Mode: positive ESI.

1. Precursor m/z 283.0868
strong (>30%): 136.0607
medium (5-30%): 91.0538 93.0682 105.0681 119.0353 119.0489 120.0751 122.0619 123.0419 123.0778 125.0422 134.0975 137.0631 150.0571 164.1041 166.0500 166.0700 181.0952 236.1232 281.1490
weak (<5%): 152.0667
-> Formula candidates: C11H15N4O3S+ (83% of fragment height). Retention 0.7 min.

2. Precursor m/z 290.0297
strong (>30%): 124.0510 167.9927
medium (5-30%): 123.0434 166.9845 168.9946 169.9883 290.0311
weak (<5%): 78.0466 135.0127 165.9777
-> Formula candidates: C10H12NO7S+ (91% of fragment height). Retention 5.2 min.

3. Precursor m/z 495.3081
strong (>30%): 495.3089 [C29H44NaO5+ precursor]
medium (5-30%): 121.0995 123.1138 124.0814 133.1017 [C10H13+] 135.0789 135.1163 [C10H15+] 138.1005 147.1146 163.0704 [C8H12NaO2+] 171.1166 [C13H15+] 195.1078 201.1231 [C12H18NaO+] 219.1376 [C14H19O2+] 237.1141 269.1410 321.1725 335.1877 449.3015 [C28H42NaO3+ (CH2O2 lost)] 451.3232 493.3002
-> C29H44NaO5+; most likely C29H44O5 as [M+Na]+. No structure assigned. This ion alone may not settle the call. (p = 0.90). Retention 6.2 min.

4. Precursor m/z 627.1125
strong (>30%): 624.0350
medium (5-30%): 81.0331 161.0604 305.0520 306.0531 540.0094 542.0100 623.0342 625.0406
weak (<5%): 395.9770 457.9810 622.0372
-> Ion formula probably C20H29N4O15P2+. Much of the strong signal is not assigned to this ion. Retention 0.6 min.

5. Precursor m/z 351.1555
strong (>30%): 184.1690 [C11H22NO+ (C7H5NS2 lost)] 194.0084 [C9H8NS2+ (C9H19NO lost)]
medium (5-30%): 84.0787 [C5H10N+] 91.0538 [C7H7+] 110.0941 [C7H12N+] 123.1150 [C9H15+] 128.1070 [C7H14NO+] 166.1600 185.1722 196.0040 251.0670 [C12H15N2S2+ (C6H12O lost)] 351.1546 [C18H27N2OS2+ precursor]
weak (<5%): 95.0486 [C6H7O+] 157.0968 167.9937 [C7H6NS2+ (C11H21NO lost)] 195.0104 230.1527 [C15H20NO+ (C3H7NS2 lost)] 233.1122 [C10H21N2S2+ (C8H6O lost)]
-> C18H27N2OS2+; most likely C18H26N2OS2 as [M+H]+. No structure assigned. Class: Benzothiazoles. (p = 0.87). Retention 4.2 min.
Ranked candidates for C18H26N2OS2 [M+H]+: CC1(C)CC(O)CC(C)(C)N1CCSc1nc2ccccc2s1 (in silico): 0.21; none of these: 0.79

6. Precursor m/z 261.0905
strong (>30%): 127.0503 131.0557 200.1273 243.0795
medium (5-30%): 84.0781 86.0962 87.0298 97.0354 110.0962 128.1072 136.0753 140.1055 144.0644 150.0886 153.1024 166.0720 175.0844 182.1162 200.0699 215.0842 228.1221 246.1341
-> Mass differences fit H2O to 243.0795, CH2O2 to 215.0842. Fragments with one fitting formula: 110.0962 C7H12N+, 86.0962 C5H12N+. Retention 0.5 min.

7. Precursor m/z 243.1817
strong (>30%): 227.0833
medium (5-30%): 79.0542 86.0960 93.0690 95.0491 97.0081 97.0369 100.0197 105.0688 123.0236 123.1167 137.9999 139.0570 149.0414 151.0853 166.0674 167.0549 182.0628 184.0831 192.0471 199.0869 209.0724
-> Fragments with one fitting formula: 123.1167 C9H15+, 86.0960 C5H12N+, 79.0542 C6H7+. Retention 2.7 min.

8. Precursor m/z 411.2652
strong (>30%): 119.0846 [C9H11+] 120.0804 [C8H10N+] 152.1059 [C9H14NO+]
medium (5-30%): 91.0516 105.0682 [C8H9+] 107.0832 [C8H11+] 117.0689 [C9H9+] 121.1005 [C9H13+] 123.0424 [C7H7O2+] 135.0794 [C9H11O+] 137.0581 [C8H9O2+] 159.1199 173.1330 [C13H17+] 179.1016 209.0745 223.0946 281.1694 393.2553 [C25H33N2O2+ (H2O lost)]
weak (<5%): 211.0602
-> C25H35N2O3+; most likely C25H34N2O3 as [M+H]+. No structure assigned. This scan alone may not settle the call. (p = 0.91). Retention 5.8 min.
Ranked candidates for C25H34N2O3 [M+H]+: CCCCCCC(=O)NC(Cc1ccccc1)C(=O)NC(CO)Cc1ccccc1 (in silico): 0.16; none of these: 0.84

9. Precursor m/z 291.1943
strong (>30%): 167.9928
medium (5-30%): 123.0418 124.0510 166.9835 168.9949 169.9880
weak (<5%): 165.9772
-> Ion formula probably C18H27O3+. This scan alone may not settle the call. Much of the strong signal is not assigned to this ion. Retention 5.2 min.

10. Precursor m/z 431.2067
strong (>30%): 133.0640 [C9H9O+]
medium (5-30%): 91.0528 [C7H7+] 105.0682 [C8H9+] 120.0790 134.0661 136.0614 147.1151 [C11H15+] 151.0771 152.1073 429.2838
weak (<5%): 197.1307 [C15H17+]
-> Ion formula probably C24H31O7+. This scan alone may not settle the call. (p = 0.81). Retention 5.5 min.

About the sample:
Species: Ceratotherium simum simum
Acquired on: maXis
Study design: Untargeted LC-MS/MS metabolomics of rhinoceros fecal extracts from a zoo, collected across many animals and time points. The design includes blanks, pooled QC, spiked QC and standard mixes.
Preparation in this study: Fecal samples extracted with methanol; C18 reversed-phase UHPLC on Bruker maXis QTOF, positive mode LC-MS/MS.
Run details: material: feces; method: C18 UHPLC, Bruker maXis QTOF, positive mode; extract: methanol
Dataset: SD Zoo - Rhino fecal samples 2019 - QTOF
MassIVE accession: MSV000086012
